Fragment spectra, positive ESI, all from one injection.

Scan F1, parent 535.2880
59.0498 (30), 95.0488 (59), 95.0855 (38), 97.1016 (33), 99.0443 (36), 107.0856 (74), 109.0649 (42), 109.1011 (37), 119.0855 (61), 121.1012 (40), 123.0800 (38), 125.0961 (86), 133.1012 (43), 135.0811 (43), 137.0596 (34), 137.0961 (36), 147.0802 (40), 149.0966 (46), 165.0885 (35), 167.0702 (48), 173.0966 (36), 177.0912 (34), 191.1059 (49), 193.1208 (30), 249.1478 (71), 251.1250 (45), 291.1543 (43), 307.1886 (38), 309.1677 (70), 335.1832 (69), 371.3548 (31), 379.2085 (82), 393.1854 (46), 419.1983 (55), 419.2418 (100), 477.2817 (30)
Best ion formula, uncertain: C27H44NaO9+. RT = 3.9 min

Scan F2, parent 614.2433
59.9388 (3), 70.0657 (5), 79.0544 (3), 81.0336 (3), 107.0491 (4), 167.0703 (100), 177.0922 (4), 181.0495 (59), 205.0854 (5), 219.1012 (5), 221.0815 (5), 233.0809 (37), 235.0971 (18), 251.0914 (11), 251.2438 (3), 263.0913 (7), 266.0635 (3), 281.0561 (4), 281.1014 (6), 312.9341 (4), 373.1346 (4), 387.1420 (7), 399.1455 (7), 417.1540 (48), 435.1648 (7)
Tentatively COc1cc(C(=O)C2COC(c3cc(OC)c(OC4OC(CO)C(O)C(O)C4O)c(OC)c3)C2CO)cc(OC)c1O or a related isomer (C28H36O14, [M+NH4]+). Class: Lignan glycosides. RT = 2.7 min

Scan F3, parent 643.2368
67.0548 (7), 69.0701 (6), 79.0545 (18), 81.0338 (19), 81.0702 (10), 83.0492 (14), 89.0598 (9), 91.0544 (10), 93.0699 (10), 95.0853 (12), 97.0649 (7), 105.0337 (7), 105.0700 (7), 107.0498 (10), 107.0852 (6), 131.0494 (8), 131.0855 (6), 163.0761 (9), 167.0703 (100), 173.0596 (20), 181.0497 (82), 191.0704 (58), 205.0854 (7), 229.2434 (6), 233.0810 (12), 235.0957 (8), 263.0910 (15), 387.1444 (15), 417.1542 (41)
C33H39O13+; most likely C33H38O13 as [M+H]+. No structure assigned. Class: Furanoid lignans. RT = 3.8 min

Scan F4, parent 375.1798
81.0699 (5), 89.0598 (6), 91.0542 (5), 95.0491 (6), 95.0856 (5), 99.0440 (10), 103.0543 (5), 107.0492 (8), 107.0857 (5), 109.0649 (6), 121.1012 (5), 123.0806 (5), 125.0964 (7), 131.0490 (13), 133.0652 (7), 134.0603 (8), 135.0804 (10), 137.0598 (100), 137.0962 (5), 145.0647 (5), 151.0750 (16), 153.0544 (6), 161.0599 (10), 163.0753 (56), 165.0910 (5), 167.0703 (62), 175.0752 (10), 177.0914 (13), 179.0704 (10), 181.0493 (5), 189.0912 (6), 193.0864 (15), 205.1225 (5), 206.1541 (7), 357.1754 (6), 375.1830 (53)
Fragments with one fitting formula: 153.0544 C8H9O3+, 135.0804 C9H11O+, 125.0964 C8H13O+, 109.0649 C7H9O+, 107.0492 C7H7O+, 99.0440 C5H7O2+, 95.0491 C6H7O+, 89.0598 C4H9O2+. Candidate ion formulas, none certain: C21H27O6+, score 0.79. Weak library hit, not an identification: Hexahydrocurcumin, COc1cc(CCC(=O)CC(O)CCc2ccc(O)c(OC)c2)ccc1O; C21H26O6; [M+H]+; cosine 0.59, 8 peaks. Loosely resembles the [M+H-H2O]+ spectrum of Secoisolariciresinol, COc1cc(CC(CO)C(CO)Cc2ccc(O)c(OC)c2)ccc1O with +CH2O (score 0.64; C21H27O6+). RT = 2.9 min

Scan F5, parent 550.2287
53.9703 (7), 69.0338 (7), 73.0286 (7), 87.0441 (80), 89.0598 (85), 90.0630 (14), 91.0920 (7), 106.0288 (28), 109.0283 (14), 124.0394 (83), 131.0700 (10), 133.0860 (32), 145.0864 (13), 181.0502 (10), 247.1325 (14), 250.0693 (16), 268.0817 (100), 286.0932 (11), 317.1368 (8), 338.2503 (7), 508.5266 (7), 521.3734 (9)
C27H36NO11+; most likely C27H35NO11 as [M+H]+. No structure assigned. RT = 2.7 min

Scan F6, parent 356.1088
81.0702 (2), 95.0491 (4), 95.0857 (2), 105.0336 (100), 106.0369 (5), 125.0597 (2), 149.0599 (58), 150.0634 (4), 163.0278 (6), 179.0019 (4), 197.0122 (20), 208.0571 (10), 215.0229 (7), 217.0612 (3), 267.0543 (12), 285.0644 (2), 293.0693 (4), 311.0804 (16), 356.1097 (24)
Best ion formula, uncertain: C17H23ClNO3S+. RT = 4.9 min

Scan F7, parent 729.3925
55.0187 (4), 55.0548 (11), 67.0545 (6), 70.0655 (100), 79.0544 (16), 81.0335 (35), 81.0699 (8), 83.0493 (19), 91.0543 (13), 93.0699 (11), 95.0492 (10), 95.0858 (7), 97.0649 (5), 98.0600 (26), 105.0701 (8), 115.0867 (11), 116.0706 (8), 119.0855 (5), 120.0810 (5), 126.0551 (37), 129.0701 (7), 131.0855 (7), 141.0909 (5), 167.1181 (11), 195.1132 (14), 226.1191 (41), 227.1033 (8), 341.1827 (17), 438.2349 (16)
C35H53N8O9+; most likely C35H52N8O9 as [M+H]+. No structure assigned. Class: Polypeptides. RT = 3.6 min.
Structure candidates for C35H52N8O9 [M+H]+, most likely first: NC(=O)CCC(NC(=O)C1CCCN1C(=O)C1CCCN1C(=O)C1CCCN1C(=O)C1CCCN1C(=O)C1CCCN1)C(=O)N1CCCC1C(=O)O (in silico) (0.15); none of these (0.85)

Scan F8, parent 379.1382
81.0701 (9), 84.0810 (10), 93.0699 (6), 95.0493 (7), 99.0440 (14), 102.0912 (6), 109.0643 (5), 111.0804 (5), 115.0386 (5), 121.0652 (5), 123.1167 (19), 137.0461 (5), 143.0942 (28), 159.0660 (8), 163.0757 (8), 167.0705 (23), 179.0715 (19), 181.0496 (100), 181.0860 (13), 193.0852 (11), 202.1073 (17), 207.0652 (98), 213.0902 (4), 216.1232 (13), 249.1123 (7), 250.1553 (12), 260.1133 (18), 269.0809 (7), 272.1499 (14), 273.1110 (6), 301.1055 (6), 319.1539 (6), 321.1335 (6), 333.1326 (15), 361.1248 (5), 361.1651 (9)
Mass differences fit CH2O2 to 333.1326. C19H23O8+; most likely C19H22O8 as [M+H]+. No structure assigned. This scan alone may not settle the call. RT = 2.7 min.
Structure candidates for C19H22O8 [M+H]+, most likely first: COc1cc(C(=O)C(CO)c2cc(OC)c(O)c(OC)c2)cc(OC)c1O (0.15); COc1cc(C(=O)C(CO)Oc2c(OC)cccc2OC)cc(OC)c1O (0.06); none of these (0.79)

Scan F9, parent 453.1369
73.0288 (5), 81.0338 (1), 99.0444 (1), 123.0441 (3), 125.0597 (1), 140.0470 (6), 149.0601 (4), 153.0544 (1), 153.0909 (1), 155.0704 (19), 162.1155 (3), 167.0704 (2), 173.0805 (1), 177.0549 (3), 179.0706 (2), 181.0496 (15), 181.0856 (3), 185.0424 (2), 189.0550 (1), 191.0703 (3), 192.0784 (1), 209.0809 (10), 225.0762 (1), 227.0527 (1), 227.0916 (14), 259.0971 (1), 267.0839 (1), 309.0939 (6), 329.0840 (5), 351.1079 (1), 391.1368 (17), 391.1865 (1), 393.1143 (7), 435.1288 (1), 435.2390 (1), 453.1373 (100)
Best ion formula, uncertain: C19H26NaO11+. RT = 2.7 min

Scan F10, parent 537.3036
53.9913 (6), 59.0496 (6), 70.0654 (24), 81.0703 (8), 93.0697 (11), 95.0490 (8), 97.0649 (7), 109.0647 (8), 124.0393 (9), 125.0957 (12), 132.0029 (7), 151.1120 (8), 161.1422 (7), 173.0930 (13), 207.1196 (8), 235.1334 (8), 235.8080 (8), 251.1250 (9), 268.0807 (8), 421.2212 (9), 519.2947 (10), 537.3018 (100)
Mass differences fit H2O to 519.2947. Fragments with one fitting formula: 151.1120 C10H15O+, 125.0957 C8H13O+, 124.0393 C6H6NO2+, 109.0647 C7H9O+, 95.0490 C6H7O+, 93.0697 C7H9+, 81.0703 C6H9+, 70.0654 C4H8N+. Commonly read as 70.0654 (proline immonium), though other structures fit. RT = 3.4 min

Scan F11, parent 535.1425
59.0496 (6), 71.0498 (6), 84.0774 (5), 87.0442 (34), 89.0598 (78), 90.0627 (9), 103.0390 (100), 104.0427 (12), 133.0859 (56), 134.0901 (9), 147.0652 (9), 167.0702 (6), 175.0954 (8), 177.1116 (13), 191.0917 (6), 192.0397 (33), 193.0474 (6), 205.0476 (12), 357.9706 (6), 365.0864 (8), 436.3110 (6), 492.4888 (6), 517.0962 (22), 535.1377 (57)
Fragments with one fitting formula: 147.0652 C6H11O4+, 133.0859 C6H13O3+, 103.0390 C4H7O3+, 89.0598 C4H9O2+, 87.0442 C4H7O2+, 59.0496 C3H7O+. Commonly read as 133.0859 (polyethylene glycol unit), 89.0598 (polyethylene glycol unit), though other structures fit. RT = 2.7 min

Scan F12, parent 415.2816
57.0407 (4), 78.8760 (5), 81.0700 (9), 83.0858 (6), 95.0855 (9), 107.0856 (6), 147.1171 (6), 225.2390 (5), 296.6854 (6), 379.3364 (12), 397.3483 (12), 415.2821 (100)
C24H40NaO4+; most likely C24H40O4 as [M+Na]+. No structure assigned. RT = 7.1 min

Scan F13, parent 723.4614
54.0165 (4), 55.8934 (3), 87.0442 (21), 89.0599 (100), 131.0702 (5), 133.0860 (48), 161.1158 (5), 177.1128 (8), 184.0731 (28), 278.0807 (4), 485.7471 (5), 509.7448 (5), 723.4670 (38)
Fragments with one fitting formula: 133.0860 C6H13O3+, 131.0702 C6H11O3+, 89.0599 C4H9O2+, 87.0442 C4H7O2+. Commonly read as 133.0860 (polyethylene glycol unit), 89.0599 (polyethylene glycol unit), though other structures fit. RT = 5.9 min

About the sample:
Species: Homo sapiens
Mass spectrometer: Q Exactive
Time: day 23
Material: saliva swab
Treatment: bacteriophage therapy with antibiotics
Method: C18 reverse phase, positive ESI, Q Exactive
Extract: methanol-water (4:1)
Clinical group: Staphylococcus aureus device infection
Project: Bacteriophage
